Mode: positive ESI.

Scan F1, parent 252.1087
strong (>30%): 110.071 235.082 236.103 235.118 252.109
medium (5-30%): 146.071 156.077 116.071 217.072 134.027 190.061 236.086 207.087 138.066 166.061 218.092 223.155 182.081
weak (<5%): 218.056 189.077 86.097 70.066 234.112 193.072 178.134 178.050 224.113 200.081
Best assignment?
Mass differences fit NH3 to 235.082, H2O + NH3 to 217.072. Fragments with one fitting formula: 156.077 C6H10N3O2+, 146.071 C8H8N3+, 116.071 C5H10NO2+. No formula scored well. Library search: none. It comes off at 335 s. Collision energy 30.

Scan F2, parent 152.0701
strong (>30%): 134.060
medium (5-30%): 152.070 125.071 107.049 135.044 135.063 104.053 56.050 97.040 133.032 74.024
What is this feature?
Mass differences fit NH3 to 135.044, H2O to 134.060, CH3NO to 107.049. C8H10NO2+; most likely C8H9NO2 as [M+H]+. No structure assigned. (p = 0.87). It comes off at 329 s. Collision energy 30.
Candidates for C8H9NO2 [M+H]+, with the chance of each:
N-Methylanthranilic Acid, CNc1ccccc1C(=O)O 0.16
other 0.84

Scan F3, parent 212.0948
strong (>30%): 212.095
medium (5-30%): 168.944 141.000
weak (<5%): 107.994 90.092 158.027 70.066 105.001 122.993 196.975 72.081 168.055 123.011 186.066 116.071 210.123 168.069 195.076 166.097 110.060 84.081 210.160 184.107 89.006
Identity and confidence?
Tentative composition C7H18NO4S+. The call may need more than this one scan. It comes off at 334 s. Collision energy 30.

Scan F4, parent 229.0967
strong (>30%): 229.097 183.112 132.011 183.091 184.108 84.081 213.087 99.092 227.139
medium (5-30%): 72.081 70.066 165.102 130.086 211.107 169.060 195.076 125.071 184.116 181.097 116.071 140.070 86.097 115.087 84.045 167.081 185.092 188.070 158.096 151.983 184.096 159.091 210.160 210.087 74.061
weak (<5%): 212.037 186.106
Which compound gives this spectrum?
Mass differences fit CH2O2 to 183.091. Tentative composition C13H13N2O2+. Another ion of the same compound would help confirm this. The spectrum may be mixed. It comes off at 333 s. Collision energy 30.

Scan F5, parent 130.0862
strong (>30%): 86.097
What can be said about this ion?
Mass differences fit CO2 to 86.097. Ion formula C6H12NO2+; adduct and structure open. (p = 1.00). It comes off at 332 s. Collision energy 30.

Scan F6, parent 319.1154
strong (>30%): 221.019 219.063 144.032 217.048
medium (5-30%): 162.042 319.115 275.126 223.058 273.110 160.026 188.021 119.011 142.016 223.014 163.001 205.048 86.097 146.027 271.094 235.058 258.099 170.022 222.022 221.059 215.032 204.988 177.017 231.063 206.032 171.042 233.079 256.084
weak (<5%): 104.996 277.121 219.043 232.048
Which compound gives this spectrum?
Mass differences fit CO2 to 275.126, CH2O2 to 273.110. Fragments with one fitting formula: 86.097 C5H12N+. No formula scored well. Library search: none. It comes off at 333 s. Collision energy 30.

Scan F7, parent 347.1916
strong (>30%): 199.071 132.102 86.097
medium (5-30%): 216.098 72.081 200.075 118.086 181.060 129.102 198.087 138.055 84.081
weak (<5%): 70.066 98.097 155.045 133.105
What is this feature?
Tentative composition C14H27N4O6+. (p = 0.65). It comes off at 331 s. Collision energy 30.

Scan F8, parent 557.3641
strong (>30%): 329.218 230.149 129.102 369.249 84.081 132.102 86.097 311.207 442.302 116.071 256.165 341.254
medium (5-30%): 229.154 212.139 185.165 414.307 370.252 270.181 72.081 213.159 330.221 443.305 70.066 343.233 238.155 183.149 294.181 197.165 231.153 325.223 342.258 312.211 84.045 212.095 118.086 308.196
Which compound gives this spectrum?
Tentatively CCC(C)C(NC(=O)C(NC(=O)C(CCCCN)NC(=O)C(N)C(C)O)C(C)C)C(=O)N1CCCC1C(=O)O or a related isomer (C26H48N6O7, [M+H]+). (p = 0.52). It comes off at 336 s. Collision energy 30.
Candidates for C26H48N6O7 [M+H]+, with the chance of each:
CCC(C)C(NC(=O)C(NC(=O)C(CCCCN)NC(=O)C(N)C(C)O)C(C)C)C(=O)N1CCCC1C(=O)O 0.37
other 0.63

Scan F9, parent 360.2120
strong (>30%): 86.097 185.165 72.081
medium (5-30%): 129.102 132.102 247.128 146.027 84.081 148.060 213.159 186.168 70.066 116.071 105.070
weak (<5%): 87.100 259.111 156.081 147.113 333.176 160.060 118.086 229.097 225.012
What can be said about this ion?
Tentative composition C16H30N3O6+. This scan alone may not settle the call. (p = 0.77). It comes off at 333 s. Collision energy 30.
Candidates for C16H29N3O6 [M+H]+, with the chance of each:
Leu-Asp-Leu, CC(C)CC(N)C(=O)NC(CC(=O)O)C(=O)NC(CC(C)C)C(=O)O 0.09
Ile-Asp-Ile, CCC(C)C(N)C(=O)NC(CC(=O)O)C(=O)NC(C(=O)O)C(C)CC 0.08
Leu-Val-Glu, CC(C)CC(N)C(=O)NC(C(=O)NC(CCC(=O)O)C(=O)O)C(C)C 0.06
Leu-Asp-Ile, CCC(C)C(NC(=O)C(CC(=O)O)NC(=O)C(N)CC(C)C)C(=O)O 0.06
other 0.71

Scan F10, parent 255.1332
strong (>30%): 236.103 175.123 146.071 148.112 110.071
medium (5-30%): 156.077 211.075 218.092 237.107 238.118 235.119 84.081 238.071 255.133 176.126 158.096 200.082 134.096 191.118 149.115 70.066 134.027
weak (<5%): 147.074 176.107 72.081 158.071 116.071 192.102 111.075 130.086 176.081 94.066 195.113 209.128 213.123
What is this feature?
Tentative composition C12H19N2O4+. Another ion of the same compound would help confirm this. Some main peaks are unassigned, so the spectrum may be mixed. It comes off at 333 s. Collision energy 30.

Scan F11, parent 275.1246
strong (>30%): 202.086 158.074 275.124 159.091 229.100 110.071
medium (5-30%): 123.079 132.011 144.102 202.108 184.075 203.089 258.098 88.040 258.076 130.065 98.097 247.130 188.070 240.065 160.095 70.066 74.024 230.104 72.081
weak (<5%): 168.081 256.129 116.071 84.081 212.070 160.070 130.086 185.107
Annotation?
Fragments with one fitting formula: 159.091 C10H11N2+, 98.097 C6H12N+, 88.040 C3H6NO2+. Often a marker: 159.091 (tryptophan immonium); isomers are possible. No formula scored well. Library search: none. The spectrum may be mixed. It comes off at 333 s. Collision energy 30.

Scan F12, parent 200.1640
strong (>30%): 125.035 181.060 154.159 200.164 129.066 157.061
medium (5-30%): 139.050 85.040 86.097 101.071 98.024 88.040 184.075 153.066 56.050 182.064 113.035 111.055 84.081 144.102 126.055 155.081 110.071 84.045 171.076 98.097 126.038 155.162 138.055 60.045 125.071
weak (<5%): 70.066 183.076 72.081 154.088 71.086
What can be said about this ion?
Mass differences fit CH2O2 to 154.159. C11H22NO2+; most likely C11H21NO2 as [M+H]+. No structure assigned. Some main peaks are unassigned, so the spectrum may be mixed. It comes off at 330 s. Collision energy 30.

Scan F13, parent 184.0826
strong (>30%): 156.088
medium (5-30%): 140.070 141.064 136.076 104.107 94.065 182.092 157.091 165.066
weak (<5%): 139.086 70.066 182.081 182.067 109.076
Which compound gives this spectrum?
Mass differences fit CO to 156.088. No formula scored well. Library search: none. It comes off at 332 s. Collision energy 30.

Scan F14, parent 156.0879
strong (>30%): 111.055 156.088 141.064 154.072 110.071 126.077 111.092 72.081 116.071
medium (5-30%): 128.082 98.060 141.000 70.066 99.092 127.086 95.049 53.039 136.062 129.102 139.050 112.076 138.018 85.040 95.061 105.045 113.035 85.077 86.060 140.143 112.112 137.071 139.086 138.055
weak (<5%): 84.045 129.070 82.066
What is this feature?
Mass differences fit CH2O to 126.077. Fragments with one fitting formula: 116.071 C5H10NO2+, 111.092 C6H11N2+, 111.055 C5H7N2O+. No formula scored well. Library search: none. It comes off at 336 s. Collision energy 30.

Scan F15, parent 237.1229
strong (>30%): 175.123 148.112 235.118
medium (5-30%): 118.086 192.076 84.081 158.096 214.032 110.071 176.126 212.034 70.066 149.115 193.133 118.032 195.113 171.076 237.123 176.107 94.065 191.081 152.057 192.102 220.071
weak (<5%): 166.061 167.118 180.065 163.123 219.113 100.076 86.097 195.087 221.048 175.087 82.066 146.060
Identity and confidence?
C12H17N2O3+; most likely C12H16N2O3 as [M+H]+. No structure assigned. (p = 0.73). It comes off at 334 s. Collision energy 30.

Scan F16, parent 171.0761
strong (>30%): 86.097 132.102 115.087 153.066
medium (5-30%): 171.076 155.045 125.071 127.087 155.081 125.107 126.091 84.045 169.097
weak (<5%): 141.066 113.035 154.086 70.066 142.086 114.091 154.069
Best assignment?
Mass differences fit H2O to 153.066. C7H11N2O3+; most likely C7H10N2O3 as [M+H]+. No structure assigned. The spectrum may be mixed. It comes off at 329 s. Collision energy 30.

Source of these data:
Source: Mus musculus gut microbiota
MS platform: Thermo Q Exactive Orbitrap
Method: HILIC positive mode
Dose: 4 g/L
Treatment: 13C-cellulose
Material: culture medium of fecal microbiota
Time: 24 h
This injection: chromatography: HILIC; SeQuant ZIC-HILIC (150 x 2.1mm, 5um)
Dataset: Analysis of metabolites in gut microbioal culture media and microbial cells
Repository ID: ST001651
